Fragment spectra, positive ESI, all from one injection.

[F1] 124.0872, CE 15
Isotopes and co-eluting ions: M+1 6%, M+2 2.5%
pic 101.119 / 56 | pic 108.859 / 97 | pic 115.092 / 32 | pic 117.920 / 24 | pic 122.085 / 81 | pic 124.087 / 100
The ion is C6H10N3+. This scan alone may not settle the call. Much of the strong signal is not assigned to this ion. It comes off at 12.7 min.

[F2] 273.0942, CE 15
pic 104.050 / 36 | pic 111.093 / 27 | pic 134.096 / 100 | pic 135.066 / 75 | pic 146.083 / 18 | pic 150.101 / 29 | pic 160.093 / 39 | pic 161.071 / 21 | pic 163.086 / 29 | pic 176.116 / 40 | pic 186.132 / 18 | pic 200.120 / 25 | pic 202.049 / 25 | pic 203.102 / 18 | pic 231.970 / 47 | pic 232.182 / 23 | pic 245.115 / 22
By mass alone: 111.093 C6H11N2+, 104.050 C7H6N+. Formula: undetermined. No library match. The spectrum may be mixed. It comes off at 12.8 min.

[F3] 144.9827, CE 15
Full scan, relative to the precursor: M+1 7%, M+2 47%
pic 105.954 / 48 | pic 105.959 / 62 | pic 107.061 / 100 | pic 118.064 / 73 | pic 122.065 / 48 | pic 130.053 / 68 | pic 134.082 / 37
Ion formula probably C5H2N2NaS+. Much of the strong signal is not assigned to this ion. It comes off at 12.6 min.

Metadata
Instrument: Waters SYNAPT G2-S
